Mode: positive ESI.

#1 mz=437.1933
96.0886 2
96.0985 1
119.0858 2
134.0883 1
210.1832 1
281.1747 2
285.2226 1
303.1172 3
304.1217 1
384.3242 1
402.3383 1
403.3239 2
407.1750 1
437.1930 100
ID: Ion formula probably C24H30NaO6+. This scan alone may not settle the call. Retention 8.9 min.

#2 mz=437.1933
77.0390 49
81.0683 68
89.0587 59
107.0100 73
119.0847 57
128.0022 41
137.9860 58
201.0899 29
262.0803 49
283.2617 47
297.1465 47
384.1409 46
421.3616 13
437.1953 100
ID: Ion formula probably C24H30NaO6+. This scan alone may not settle the call. Confidence 0.68. Retention 8.9 min.
Fragment ions: m/z 437.1953 C24H30NaO6+ precursor; m/z 297.1465 C17H22NaO3+; m/z 262.0803 C12H15NaO5+•; m/z 201.0899 C13H13O2+; m/z 119.0847 C9H11+; m/z 107.0100 C4H4NaO2+; m/z 77.0390 C6H5+
Ranked candidates for C24H30O6 [M+Na]+: 0.19 Eplerenone, COC(=O)C1CC2=CC(=O)CCC2(C)C23OC2CC2(C)C(CCC24CCC(=O)O4)C13; 0.81 other

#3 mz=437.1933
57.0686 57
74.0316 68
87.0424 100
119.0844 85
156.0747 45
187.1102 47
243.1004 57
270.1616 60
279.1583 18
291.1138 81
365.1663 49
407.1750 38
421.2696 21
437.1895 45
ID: Ion formula probably C24H30NaO6+. This scan alone may not settle the call. Retention 8.9 min.

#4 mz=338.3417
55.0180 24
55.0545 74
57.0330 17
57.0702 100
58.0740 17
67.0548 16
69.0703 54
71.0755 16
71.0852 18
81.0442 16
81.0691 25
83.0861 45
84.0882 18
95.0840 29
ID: Ion C22H44NO+, likely [M+H]+ of C22H43NO; structure open. Confidence 0.77. Retention 8.9 min.
Fragment ions: m/z 83.0861 C6H11+; m/z 81.0691 C6H9+; m/z 71.0852 C5H11+; m/z 69.0703 C5H9+; m/z 67.0548 C5H7+; m/z 57.0702 C4H9+; m/z 57.0330 C3H5O+; m/z 55.0545 C4H7+; m/z 55.0180 C3H3O+

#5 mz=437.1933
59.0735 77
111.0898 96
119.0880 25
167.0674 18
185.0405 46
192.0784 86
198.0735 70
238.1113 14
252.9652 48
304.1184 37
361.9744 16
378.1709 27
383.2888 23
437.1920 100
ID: Ion formula probably C24H30NaO6+. This scan alone may not settle the call. Much of the strong signal is not assigned to this ion. Retention 8.9 min.

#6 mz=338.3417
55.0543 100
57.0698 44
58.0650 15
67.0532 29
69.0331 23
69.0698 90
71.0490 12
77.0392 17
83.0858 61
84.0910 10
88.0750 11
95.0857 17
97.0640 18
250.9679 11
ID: Ion C22H44NO+, likely [M+H]+ of C22H43NO; structure open. Confidence 0.75. Retention 8.9 min.
Fragment ions: m/z 97.0640 C6H9O+; m/z 95.0857 C7H11+; m/z 88.0750 C4H10NO+; m/z 83.0858 C6H11+; m/z 77.0392 C6H5+; m/z 71.0490 C4H7O+; m/z 69.0698 C5H9+; m/z 69.0331 C4H5O+; m/z 67.0532 C5H7+; m/z 58.0650 C3H8N+; m/z 57.0698 C4H9+; m/z 55.0543 C4H7+

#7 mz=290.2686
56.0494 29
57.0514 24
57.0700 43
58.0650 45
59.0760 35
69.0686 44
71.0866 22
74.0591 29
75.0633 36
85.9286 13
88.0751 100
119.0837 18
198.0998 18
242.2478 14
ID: Ion C16H36NO3+, likely [M+H]+ of C16H35NO3; structure open. Confidence 0.81. Retention 8.9 min.
Fragment ions: m/z 242.2478 C15H32NO+ (loss of CH4O2); m/z 88.0751 C4H10NO+; m/z 74.0591 C3H8NO+; m/z 58.0650 C3H8N+; m/z 57.0700 C4H9+; m/z 56.0494 C3H6N+
Ranked candidates for C16H32O3 [M+NH4]+: 0.11 16-hydroxypalmitic acid, O=C(O)CCCCCCCCCCCCCCCO; 0.04 hydroxyhexadecanoate, CCCCCCCCCCCCCCC(O)C(=O)O; 0.85 other

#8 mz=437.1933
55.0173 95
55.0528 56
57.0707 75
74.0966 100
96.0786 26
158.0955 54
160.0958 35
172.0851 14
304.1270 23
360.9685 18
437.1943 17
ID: Ion formula probably C24H30NaO6+. This scan alone may not settle the call. Retention 8.9 min.

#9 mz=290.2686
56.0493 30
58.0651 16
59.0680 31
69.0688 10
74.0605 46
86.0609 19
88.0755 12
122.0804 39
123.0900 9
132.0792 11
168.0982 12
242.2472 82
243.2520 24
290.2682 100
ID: Tentatively N,N-bis(2-hydroxyethyl)dodecan-1-amine oxide, CCCCCCCCCCCC[N+]([O-])(CCO)CCO or a related isomer (C16H35NO3, [M+H]+). Class: Organonitrogen compounds. Confidence 0.50. Retention 8.9 min.
Fragment ions: m/z 290.2682 C16H36NO3+ precursor; m/z 242.2472 C15H32NO+ (loss of CH4O2); m/z 122.0804 C4H12NO3+; m/z 88.0755 C4H10NO+; m/z 86.0609 C4H8NO+; m/z 74.0605 C3H8NO+; m/z 58.0651 C3H8N+; m/z 56.0493 C3H6N+
Ranked candidates for C16H35NO3 [M+H]+: 0.29 N,N-bis(2-hydroxyethyl)dodecan-1-amine oxide, CCCCCCCCCCCC[N+]([O-])(CCO)CCO; 0.71 other

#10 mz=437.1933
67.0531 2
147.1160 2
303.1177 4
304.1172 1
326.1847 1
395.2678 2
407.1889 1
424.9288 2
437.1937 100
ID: Ion formula probably C24H30NaO6+. This scan alone may not settle the call. Retention 9.0 min.

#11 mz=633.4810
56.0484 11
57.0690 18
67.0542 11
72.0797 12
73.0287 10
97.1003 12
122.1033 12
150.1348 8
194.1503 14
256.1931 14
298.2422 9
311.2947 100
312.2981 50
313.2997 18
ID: Small ions: 97.1003 C7H13+, 73.0287 C3H5O2+, 67.0542 C5H7+, 57.0690 C4H9+. Retention 9.0 min.

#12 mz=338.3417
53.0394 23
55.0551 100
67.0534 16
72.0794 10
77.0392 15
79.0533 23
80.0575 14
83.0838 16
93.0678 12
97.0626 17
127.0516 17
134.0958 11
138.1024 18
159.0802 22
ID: Composition C22H44NO+; not identified further. This scan alone may not settle the call. Confidence 0.98. Retention 9.0 min.
Fragment ions: m/z 79.0533 C6H7+; m/z 77.0392 C6H5+; m/z 67.0534 C5H7+; m/z 55.0551 C4H7+; m/z 53.0394 C4H5+

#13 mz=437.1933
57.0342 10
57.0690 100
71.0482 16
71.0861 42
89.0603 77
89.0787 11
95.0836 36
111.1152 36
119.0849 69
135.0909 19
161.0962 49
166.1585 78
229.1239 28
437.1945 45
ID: Ion formula probably C24H30NaO6+. This scan alone may not settle the call. Confidence 0.78. Retention 9.0 min.
Fragment ions: m/z 437.1945 C24H30NaO6+ precursor; m/z 161.0962 C11H13O+; m/z 119.0849 C9H11+; m/z 71.0861 C5H11+; m/z 71.0482 C4H7O+; m/z 57.0690 C4H9+; m/z 57.0342 C3H5O+

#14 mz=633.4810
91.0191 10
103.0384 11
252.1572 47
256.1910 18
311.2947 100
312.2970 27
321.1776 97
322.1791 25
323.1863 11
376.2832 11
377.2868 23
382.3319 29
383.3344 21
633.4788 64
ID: Small ions: 103.0384 C4H7O3+. Retention 9.0 min.

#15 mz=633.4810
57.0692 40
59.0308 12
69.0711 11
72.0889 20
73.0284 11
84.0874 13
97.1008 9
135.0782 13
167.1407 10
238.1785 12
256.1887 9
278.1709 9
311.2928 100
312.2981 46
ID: Small ions: 97.1008 C7H13+, 73.0284 C3H5O2+, 57.0692 C4H9+. Retention 9.0 min.

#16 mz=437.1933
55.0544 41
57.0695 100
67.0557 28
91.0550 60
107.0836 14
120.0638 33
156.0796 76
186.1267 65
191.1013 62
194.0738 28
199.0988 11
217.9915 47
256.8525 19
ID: Ion formula probably C24H30NaO6+. This scan alone may not settle the call. Retention 9.0 min.

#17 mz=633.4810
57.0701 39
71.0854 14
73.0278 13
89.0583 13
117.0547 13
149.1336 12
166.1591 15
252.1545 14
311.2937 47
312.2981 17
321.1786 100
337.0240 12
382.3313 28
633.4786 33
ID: Ion formula probably C35H66N2NaO6+. Confidence 0.56. Retention 9.0 min.
Fragment ions: m/z 633.4786 C35H66N2NaO6+ precursor; m/z 382.3313 C23H44NO3+; m/z 321.1786 C15H26N2NaO4+; m/z 311.2937 C20H39O2+; m/z 166.1591 C11H20N+; m/z 117.0547 C5H9O3+; m/z 73.0278 C3H5O2+; m/z 71.0854 C5H11+; m/z 57.0701 C4H9+

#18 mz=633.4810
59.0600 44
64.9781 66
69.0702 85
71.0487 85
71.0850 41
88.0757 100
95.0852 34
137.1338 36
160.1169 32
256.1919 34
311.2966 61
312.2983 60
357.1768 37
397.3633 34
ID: Small ions: 95.0852 C7H11+, 88.0757 C4H10NO+, 71.0850 C5H11+, 69.0702 C5H9+, 59.0600 C2H7N2+. Retention 9.0 min.

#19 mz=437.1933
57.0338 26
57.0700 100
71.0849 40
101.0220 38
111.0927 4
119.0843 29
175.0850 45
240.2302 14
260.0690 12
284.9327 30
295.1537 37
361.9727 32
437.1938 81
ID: Ion formula probably C24H30NaO6+. This scan alone may not settle the call. Confidence 0.79. Retention 9.1 min.
Fragment ions: m/z 437.1938 C24H30NaO6+ precursor; m/z 295.1537 C16H23O5+; m/z 260.0690 C14H12O5+•; m/z 71.0849 C5H11+; m/z 57.0700 C4H9+; m/z 57.0338 C3H5O+

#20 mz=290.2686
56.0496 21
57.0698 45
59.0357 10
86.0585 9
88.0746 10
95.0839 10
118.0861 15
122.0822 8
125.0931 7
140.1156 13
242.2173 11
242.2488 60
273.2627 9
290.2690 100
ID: Ion formula probably C16H36NO3+. This scan alone may not settle the call. Confidence 0.90. Retention 9.1 min.
Fragment ions: m/z 290.2690 C16H36NO3+ precursor; m/z 242.2488 C15H32NO+ (loss of CH4O2); m/z 118.0861 C5H12NO2+; m/z 57.0698 C4H9+; m/z 56.0496 C3H6N+

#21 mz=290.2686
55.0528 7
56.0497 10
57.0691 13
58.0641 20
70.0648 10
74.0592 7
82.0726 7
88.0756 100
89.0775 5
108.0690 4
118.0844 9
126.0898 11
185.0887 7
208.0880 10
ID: Composition C16H36NO3+; not identified further. This scan alone may not settle the call. Confidence 0.92. Retention 9.1 min.
Fragment ions: m/z 88.0756 C4H10NO+; m/z 74.0592 C3H8NO+; m/z 70.0648 C4H8N+; m/z 58.0641 C3H8N+; m/z 57.0691 C4H9+; m/z 56.0497 C3H6N+
Ranked candidates for C16H32O3 [M+NH4]+: 0.27 16-hydroxypalmitic acid, O=C(O)CCCCCCCCCCCCCCCO; 0.07 hexadecaneperoxoic acid, CCCCCCCCCCCCCCCC(=O)OO; 0.66 other

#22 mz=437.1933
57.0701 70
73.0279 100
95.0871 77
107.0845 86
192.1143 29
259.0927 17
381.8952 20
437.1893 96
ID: Small ions: 73.0279 C3H5O2+, 57.0701 C4H9+. Retention 9.1 min.

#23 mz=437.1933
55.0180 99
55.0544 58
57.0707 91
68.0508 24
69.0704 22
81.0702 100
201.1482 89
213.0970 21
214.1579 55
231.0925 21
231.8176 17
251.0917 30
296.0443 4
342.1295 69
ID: Ion formula probably C24H30NaO6+. This scan alone may not settle the call. Confidence 0.75. Retention 9.1 min.
Fragment ions: m/z 251.0917 C13H15O5+; m/z 201.1482 C11H21O3+; m/z 81.0702 C6H9+; m/z 69.0704 C5H9+; m/z 57.0707 C4H9+; m/z 55.0544 C4H7+; m/z 55.0180 C3H3O+

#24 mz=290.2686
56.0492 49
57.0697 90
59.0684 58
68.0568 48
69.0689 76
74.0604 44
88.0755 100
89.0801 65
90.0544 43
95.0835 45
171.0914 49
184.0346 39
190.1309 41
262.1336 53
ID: Ion formula probably C16H36NO3+. Much of the strong signal is not assigned to this ion. Retention 9.1 min.

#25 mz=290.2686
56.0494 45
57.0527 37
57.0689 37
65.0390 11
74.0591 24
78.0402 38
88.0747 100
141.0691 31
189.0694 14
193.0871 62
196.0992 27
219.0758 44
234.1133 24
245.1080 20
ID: Ion formula probably C16H36NO3+. This scan alone may not settle the call. Much of the strong signal is not assigned to this ion. Retention 9.1 min.

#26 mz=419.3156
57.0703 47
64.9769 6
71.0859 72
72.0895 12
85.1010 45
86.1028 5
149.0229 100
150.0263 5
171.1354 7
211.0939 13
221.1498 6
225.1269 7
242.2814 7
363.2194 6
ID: Tentative formulas, best first: C26H43O4+ (score 0.77, explains 52%). Top candidate: [M+H]+ of C26H42O4. Assuming C26H43O4+: main product ions: 225.1269 C16H17O+, 149.0229 C8H5O3+, 85.1010 C6H13+, 71.0859 C5H11+, 57.0703 C4H9+. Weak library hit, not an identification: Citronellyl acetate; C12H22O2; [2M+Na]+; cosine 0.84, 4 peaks. Retention 9.1 min.

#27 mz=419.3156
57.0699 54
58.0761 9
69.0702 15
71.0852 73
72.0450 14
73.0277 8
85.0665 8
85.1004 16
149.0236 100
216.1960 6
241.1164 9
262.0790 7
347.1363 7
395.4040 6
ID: Small ions: 85.1004 C6H13+, 73.0277 C3H5O2+, 72.0450 C3H6NO+, 71.0852 C5H11+, 69.0702 C5H9+, 57.0699 C4H9+. Retention 9.1 min.

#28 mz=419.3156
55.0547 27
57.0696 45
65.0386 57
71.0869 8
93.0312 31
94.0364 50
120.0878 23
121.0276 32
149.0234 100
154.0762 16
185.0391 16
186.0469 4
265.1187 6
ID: Tentatively Diisononyl phthalate, CC(C)CCCCCCOC(=O)c1ccccc1C(=O)OCCCCCCC(C)C or a related isomer (C26H42O4, [M+H]+). Confidence 0.57. Retention 9.1 min.
Fragment ions: m/z 149.0234 C8H5O3+; m/z 121.0276 C7H5O2+; m/z 65.0386 C5H5+; m/z 57.0696 C4H9+; m/z 55.0547 C4H7+
Ranked candidates for C26H42O4 [M+H]+: 0.57 Diisononyl phthalate, CC(C)CCCCCCOC(=O)c1ccccc1C(=O)OCCCCCCC(C)C; 0.06 CC(C)CCCCCCCOC(=O)c1ccccc1C(=O)OCCCCCC(C)C; 0.05 Dinonyl phthalate, CCCCCCCCCOC(=O)c1ccccc1C(=O)OCCCCCCCCC; 0.05 Bis(3,5,5-trimethylhexyl) phthalate, CC(CCOC(=O)c1ccccc1C(=O)OCCC(C)CC(C)(C)C)CC(C)(C)C; 0.04 CC(C)CCCCCCCCOC(=O)c1ccccc1C(=O)OCCCCC(C)C; 0.23 other

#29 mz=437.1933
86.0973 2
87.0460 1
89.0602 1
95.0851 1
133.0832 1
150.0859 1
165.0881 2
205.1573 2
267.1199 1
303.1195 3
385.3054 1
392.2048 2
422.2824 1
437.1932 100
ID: Small ions: 95.0851 C7H11+, 89.0602 C4H9O2+, 86.0973 C5H12N+. Retention 9.1 min.

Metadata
Organism or sample type: Tunicata
Acquired on: 6545 Q-TOF LC/MS
Preparation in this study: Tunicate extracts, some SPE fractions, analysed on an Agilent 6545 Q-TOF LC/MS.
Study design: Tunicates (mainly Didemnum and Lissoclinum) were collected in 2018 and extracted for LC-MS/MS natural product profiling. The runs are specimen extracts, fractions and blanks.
Method: Agilent 6545 Q-TOF LC/MS
Material: tunicate
Dataset: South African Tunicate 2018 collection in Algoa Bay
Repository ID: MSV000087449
